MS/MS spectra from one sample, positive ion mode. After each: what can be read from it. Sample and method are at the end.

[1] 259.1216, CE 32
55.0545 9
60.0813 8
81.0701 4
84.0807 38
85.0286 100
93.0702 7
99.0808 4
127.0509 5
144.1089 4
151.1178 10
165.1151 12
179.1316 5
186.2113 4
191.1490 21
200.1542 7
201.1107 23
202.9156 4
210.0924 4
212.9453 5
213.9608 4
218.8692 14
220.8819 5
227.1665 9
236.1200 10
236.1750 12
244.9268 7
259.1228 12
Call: Fragments with one fitting formula: 127.0509 C5H7N2O2+, 93.0702 C7H9+, 85.0286 C4H5O2+, 84.0807 C5H10N+, 60.0813 C3H10N+, 55.0545 C4H7+. Commonly read as 85.0286 (the acylcarnitine marker), 84.0807 (lysine or pipecolate immonium), though other structures fit. The spectrum may be mixed. It comes off at 403 s.

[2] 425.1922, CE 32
70.0649 14 C4H8N+
72.0808 16 C4H10N+
84.0444 13 C4H6NO+
84.0806 16 C5H10N+
86.0964 43 C5H12N+
88.0397 9 C3H6NO2+
101.0703 8 C4H9N2O+
110.0715 88
116.0704 26 C5H10NO2+
120.0813 14 C8H10N+
129.1017 11 C6H13N2O+
130.0662 11 C9H8N+
136.0756 12 C8H10NO+
146.0968 18 C10H12N+
186.0923 11 C12H12NO+
198.0902 27
200.1042 7
246.1119 9 C14H16NO3+
263.1414 14
264.1223 34 C14H18NO4+
289.1546 39 C16H21N2O3+
301.1276 20 C14H21O7+
329.1486 10
341.1487 97 C19H21N2O4+ (CH8O4 lost)
371.1575 18 C17H25NO8+•
389.1706 100 C20H25N2O6+ (2 H2O lost)
400.2130 7
407.1814 20 C20H27N2O7+ (H2O lost)
Call: Ion formula probably C20H29N2O8+. It comes off at 401 s.

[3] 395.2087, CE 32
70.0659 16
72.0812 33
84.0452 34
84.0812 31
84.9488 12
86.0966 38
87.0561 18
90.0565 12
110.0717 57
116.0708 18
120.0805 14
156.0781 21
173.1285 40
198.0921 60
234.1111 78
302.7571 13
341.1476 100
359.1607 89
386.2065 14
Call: Fragments with one fitting formula: 173.1285 C8H17N2O2+, 120.0805 C8H10N+, 116.0708 C5H10NO2+, 110.0717 C5H8N3+, 86.0966 C5H12N+, 84.0812 C5H10N+, 72.0812 C4H10N+. Commonly read as 110.0717 (histidine immonium), 86.0966 (leucine or isoleucine immonium), 84.0812 (lysine or pipecolate immonium), though other structures fit. It comes off at 403 s.

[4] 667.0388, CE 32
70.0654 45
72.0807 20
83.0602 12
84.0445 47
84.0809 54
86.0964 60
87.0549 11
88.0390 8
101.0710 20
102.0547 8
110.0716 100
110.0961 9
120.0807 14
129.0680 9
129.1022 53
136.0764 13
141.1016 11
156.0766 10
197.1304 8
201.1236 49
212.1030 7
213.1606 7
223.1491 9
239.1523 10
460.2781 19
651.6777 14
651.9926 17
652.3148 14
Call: Fragments with one fitting formula: 156.0766 C6H10N3O2+, 136.0764 C8H10NO+, 129.1022 C6H13N2O+, 120.0807 C8H10N+, 110.0961 C7H12N+, 110.0716 C5H8N3+, 102.0547 C4H8NO2+, 101.0710 C4H9N2O+, 88.0390 C3H6NO2+, 87.0549 C3H7N2O+, 86.0964 C5H12N+, 84.0809 C5H10N+, 84.0445 C4H6NO+, 83.0602 C4H7N2+, 72.0807 C4H10N+, 70.0654 C4H8N+. Commonly read as 110.0716 (histidine immonium), 86.0964 (leucine or isoleucine immonium), 84.0809 (lysine or pipecolate immonium), though other structures fit. It comes off at 401 s.

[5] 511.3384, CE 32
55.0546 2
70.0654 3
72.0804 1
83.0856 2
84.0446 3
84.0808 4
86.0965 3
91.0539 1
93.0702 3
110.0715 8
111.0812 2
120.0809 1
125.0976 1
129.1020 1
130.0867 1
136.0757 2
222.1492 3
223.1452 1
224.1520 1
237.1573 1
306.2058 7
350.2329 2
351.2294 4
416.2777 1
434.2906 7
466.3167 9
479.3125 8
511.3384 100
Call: Mass differences fit CH4O to 479.3125, CH3NO to 466.3167. Fragments with one fitting formula: 136.0757 C8H10NO+, 130.0867 C6H12NO2+, 129.1020 C6H13N2O+, 120.0809 C8H10N+, 110.0715 C5H8N3+, 93.0702 C7H9+, 91.0539 C7H7+, 86.0965 C5H12N+, 84.0808 C5H10N+, 84.0446 C4H6NO+, 83.0856 C6H11+, 72.0804 C4H10N+, 70.0654 C4H8N+, 55.0546 C4H7+. Commonly read as 136.0757 (tyrosine immonium), 110.0715 (histidine immonium), 86.0965 (leucine or isoleucine immonium), though other structures fit. It comes off at 400 s.

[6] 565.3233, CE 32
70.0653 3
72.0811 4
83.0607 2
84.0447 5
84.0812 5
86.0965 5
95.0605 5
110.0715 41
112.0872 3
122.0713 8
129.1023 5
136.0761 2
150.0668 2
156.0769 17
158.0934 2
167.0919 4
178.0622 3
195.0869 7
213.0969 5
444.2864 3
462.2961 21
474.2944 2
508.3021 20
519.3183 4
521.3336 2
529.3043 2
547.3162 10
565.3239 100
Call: Tentative formulas, best first: C28H45N4O8+, score 0.88. Top candidate: [M+H]+ of C28H44N4O8. Under C28H45N4O8+: fragment formulas: 529.3043 C28H41N4O6+, 521.3336 C27H45N4O6+, 519.3183 C27H43N4O6+, 508.3021 C26H42N3O7+, 462.2961 C25H40N3O5+, 444.2864 C25H38N3O4+, 213.0969 C7H17O7+, 158.0934 C6H12N3O2+, 156.0769 C6H10N3O2+, 150.0668 C7H8N3O+, 136.0761 C8H10NO+, 129.1023 C6H13N2O+, 122.0713 C6H8N3+, 112.0872 C5H10N3+, 110.0715 C5H8N3+, 95.0605 C5H7N2+, 86.0965 C5H12N+, 84.0812 C5H10N+, 84.0447 C4H6NO+, 83.0607 C4H7N2+, 72.0811 C4H10N+, 70.0653 C4H8N+. It comes off at 402 s.

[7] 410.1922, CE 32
86.0965 8 C5H12N+
91.0544 3
119.0492 6 C8H7O+
132.1020 8 C6H14NO2+
136.0758 100 C8H10NO+
201.1230 5 C9H17N2O3+
207.1128 5 C11H15N2O2+
233.0920 15 C12H13N2O3+
247.1288 12 C10H19N2O5+
251.1027 21 C12H15N2O4+
279.0976 28 C13H15N2O5+
Call: [M+H]+ of C19H27N3O7; a weak lead is Tyr-Ile-Asp, CCC(C)C(NC(=O)C(N)Cc1ccc(O)cc1)C(=O)NC(CC(=O)O)C(=O)O or something close to it. It comes off at 402 s.

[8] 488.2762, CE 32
70.0653 40 C4H8N+
72.0805 8 C4H10N+
81.0699 6 C6H9+
82.0524 5
84.0444 24 C4H6NO+
84.0809 35 C5H10N+
86.0965 24 C5H12N+
95.0601 7 C5H7N2+
101.0704 10 C4H9N2O+
107.0733 8
108.0808 7 C7H10N+
110.0716 38 C5H8N3+
112.1120 12 C7H14N+
120.0807 6 C8H10N+
129.1022 23 C6H13N2O+
188.1174 13 C11H14N3+
200.1184 13 C12H14N3+
201.1256 25 C12H15N3+•
202.1344 11 C12H16N3+
213.1604 9 C11H21N2O2+
223.1447 15 C12H19N2O2+
239.1476 8
241.1542 8 C12H21N2O3+
328.2017 33 C19H26N3O2+
444.2853 100 C25H38N3O4+ (CO2 lost)
472.2315 5
476.4821 9
488.2763 65 C26H38N3O6+ precursor
Call: Ion formula probably C26H38N3O6+. This ion alone may not settle the call. It comes off at 398 s.

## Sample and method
Organism or sample type: Homo sapiens
MS platform: Thermo Q Exactive HF-X Orbitrap
Preparation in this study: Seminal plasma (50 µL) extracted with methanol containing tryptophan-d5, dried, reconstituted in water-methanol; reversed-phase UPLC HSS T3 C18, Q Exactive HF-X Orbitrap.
Material: seminal plasma
Birth outcome: Not-live birth
Clinical group: low semen quality
This injection: seminal quality: LSQ
Project: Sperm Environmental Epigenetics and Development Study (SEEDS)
